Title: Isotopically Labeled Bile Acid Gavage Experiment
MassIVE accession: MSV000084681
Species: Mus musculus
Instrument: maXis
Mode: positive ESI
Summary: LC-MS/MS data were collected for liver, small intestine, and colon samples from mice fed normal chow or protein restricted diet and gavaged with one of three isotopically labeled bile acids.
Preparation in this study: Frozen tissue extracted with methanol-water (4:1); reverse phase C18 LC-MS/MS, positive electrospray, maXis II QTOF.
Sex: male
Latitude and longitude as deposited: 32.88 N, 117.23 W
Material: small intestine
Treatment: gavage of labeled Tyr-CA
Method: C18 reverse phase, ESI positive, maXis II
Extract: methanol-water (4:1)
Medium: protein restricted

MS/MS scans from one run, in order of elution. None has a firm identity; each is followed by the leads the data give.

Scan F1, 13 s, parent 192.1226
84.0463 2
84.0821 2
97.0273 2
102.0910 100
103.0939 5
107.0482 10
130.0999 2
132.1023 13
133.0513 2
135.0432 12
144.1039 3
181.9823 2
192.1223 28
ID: By mass alone: 102.0910 C5H12NO+. Candidate ion formulas, none certain: C8H18NO4+ 0.54.

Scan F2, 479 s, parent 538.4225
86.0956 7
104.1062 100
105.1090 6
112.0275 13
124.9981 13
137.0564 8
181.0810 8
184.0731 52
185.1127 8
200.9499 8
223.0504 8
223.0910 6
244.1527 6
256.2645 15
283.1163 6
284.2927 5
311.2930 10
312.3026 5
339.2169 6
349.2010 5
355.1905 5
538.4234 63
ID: A weak lead: LPC O-20:0, C28H60NO6P, [M+H]+.
Annotated peaks: 86.0956 C5H12N+; 104.1062 C5H14NO+; 184.0731 C5H15NO4P+; 284.2927 C18H38NO+; 311.2930 C20H39O2+; 538.4234 C28H61NO6P+ precursor

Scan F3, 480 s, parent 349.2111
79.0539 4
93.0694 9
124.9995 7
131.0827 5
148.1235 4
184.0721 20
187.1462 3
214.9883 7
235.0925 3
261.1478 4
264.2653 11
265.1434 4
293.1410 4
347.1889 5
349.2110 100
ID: By mass alone: 93.0694 C7H9+, 79.0539 C6H7+.

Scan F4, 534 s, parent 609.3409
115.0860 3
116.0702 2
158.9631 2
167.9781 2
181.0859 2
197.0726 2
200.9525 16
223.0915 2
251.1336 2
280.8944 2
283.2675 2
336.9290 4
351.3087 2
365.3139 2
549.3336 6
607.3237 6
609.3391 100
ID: By mass alone: 116.0702 C5H10NO2+, 115.0860 C5H11N2O+.

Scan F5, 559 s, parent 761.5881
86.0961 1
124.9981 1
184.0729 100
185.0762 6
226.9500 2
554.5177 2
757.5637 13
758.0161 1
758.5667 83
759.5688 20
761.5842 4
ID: Best ion formula, uncertain: C42H83NO8P+. The selected precursor is its M+1 isotope peak.

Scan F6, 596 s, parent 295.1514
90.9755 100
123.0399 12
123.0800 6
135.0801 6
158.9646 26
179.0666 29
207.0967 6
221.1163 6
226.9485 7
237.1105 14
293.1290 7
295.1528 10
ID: By mass alone: 123.0800 C8H11O+.
